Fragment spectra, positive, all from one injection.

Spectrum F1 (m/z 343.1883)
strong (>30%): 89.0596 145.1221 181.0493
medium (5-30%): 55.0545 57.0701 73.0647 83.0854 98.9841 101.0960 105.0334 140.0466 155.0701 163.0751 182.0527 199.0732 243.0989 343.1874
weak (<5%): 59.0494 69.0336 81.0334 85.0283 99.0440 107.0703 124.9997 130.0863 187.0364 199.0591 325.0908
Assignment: Small ions: 155.0701 C8H11O3+, 145.1221 C8H17O2+, 101.0960 C6H13O+, 89.0596 C4H9O2+, 83.0854 C6H11+, 73.0647 C4H9O+, 57.0701 C4H9+, 55.0545 C4H7+. Commonly read as 89.0596 (polyethylene glycol unit), though other structures fit. Formula candidates: C14H32O7P+, score 0.09. Elutes at 4.2 min.

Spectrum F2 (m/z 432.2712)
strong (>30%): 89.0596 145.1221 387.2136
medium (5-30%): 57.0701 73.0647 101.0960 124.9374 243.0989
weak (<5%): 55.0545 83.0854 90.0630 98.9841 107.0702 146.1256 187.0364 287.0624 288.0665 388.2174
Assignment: Likely formula C18H39O8P ([M+NH4]+, ion C18H43NO8P+). Likely class: Organic phosphoric acids and derivatives. Elutes at 4.3 min.
Candidates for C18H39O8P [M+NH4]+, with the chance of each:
- bis[2-(2-butoxyethoxy)ethyl] ethyl phosphate, CCCCOCCOCCOP(=O)(OCC)OCCOCCOCCCC: 30%
- other: 70%
Fragment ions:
- 387.2136 C16H36O8P+
- 243.0989 C8H20O6P+
- 145.1221 C8H17O2+
- 101.0960 C6H13O+
- 89.0596 C4H9O2+
- 73.0647 C4H9O+
- 57.0701 C4H9+
- 55.0545 C4H7+

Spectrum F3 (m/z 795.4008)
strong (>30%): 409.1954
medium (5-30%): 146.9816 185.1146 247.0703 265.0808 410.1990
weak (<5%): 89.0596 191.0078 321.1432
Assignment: Ion formula probably C32H70NaO16P2+. Likely class: Organic phosphoric acids and derivatives. Elutes at 4.3 min.
Fragment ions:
- 321.1432 C12H27NaO6P+
- 265.0808 C8H19NaO6P+
- 185.1146 C8H18NaO3+

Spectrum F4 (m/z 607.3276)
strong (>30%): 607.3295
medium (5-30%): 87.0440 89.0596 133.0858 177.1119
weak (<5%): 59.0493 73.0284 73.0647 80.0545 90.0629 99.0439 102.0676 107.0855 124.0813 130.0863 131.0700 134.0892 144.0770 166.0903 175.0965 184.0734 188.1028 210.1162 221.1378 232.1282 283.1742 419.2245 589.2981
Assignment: Likely formula C27H52O13 ([M+Na]+, ion C27H52NaO13+). This ion alone may not settle the call. Elutes at 4.3 min.
Fragment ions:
- 607.3295 C27H52NaO13+ (precursor)
- 419.2245 C18H36NaO9+
- 283.1742 C12H27O7+
- 221.1378 C10H21O5+
- 177.1119 C8H17O4+
- 133.0858 C6H13O3+
- 131.0700 C6H11O3+
- 99.0439 C5H7O2+
- 89.0596 C4H9O2+
- 87.0440 C4H7O2+
- 73.0647 C4H9O+
- 73.0284 C3H5O2+
- 59.0493 C3H7O+

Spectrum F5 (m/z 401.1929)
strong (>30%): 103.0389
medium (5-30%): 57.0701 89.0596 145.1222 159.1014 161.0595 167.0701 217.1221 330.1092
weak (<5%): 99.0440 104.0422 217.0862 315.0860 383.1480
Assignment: Ion formula probably C21H30NaO6+. This ion alone may not settle the call. Elutes at 4.4 min.
Fragment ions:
- 217.1221 C14H17O2+
- 167.0701 C9H11O3+
- 161.0595 C10H9O2+
- 159.1014 C8H15O3+
- 145.1222 C8H17O2+
- 103.0389 C4H7O3+
- 57.0701 C4H9+

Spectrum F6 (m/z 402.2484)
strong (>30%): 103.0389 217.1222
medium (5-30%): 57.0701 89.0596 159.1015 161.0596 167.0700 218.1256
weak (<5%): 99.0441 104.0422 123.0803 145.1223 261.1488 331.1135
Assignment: Likely formula C20H32O7 ([M+NH4]+, ion C20H36NO7+). Elutes at 4.4 min.
Fragment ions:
- 217.1222 C14H17O2+
- 167.0700 C9H11O3+
- 161.0596 C10H9O2+
- 159.1015 C8H15O3+
- 145.1223 C8H17O2+
- 103.0389 C4H7O3+
- 89.0596 C4H9O2+
- 57.0701 C4H9+

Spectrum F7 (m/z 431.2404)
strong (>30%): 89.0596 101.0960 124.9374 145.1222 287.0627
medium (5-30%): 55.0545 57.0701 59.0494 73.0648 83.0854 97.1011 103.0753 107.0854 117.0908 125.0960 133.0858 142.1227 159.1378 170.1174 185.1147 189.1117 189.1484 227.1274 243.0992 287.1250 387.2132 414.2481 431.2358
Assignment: Small ions: 170.1174 C9H16NO2+, 159.1378 C9H19O2+, 145.1222 C8H17O2+, 142.1227 C8H16NO+, 133.0858 C6H13O3+, 125.0960 C8H13O+, 117.0908 C6H13O2+, 107.0854 C8H11+, 103.0753 C5H11O2+, 101.0960 C6H13O+, 97.1011 C7H13+, 89.0596 C4H9O2+, 83.0854 C6H11+, 73.0648 C4H9O+, 59.0494 C3H7O+, 57.0701 C4H9+, 55.0545 C4H7+. Commonly read as 89.0596 (polyethylene glycol unit), though other structures fit. Elutes at 4.4 min.

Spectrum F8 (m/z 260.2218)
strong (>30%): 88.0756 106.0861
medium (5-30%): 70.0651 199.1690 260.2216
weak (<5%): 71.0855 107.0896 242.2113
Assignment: [M+H]+ of C14H29NO3, probably N,N-bis(2-hydroxyethyl)decanamide, CCCCCCCCCC(=O)N(CCO)CCO. Likely class: Fatty Acyls. Elutes at 5.0 min.
Candidates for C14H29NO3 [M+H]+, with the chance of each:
- N,N-bis(2-hydroxyethyl)decanamide, CCCCCCCCCC(=O)N(CCO)CCO: 77%
- other: 23%
Fragment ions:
- 260.2216 C14H30NO3+ (precursor)
- 199.1690 C12H23O2+
- 106.0861 C4H12NO2+ (*N(CCO)CCO)
- 88.0756 C4H10NO+
- 70.0651 C4H8N+

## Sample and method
Source given for the study: built environment
Acquired on: Q Exactive
Sample: surface location: floor_addIfOfficeOrLab; extract: 50% ethanol; material: vinyl surface swab; method: C18 positive ESI Q Exactive Plus; setting: office building
Project: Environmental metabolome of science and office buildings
Keywords: built environment
Repository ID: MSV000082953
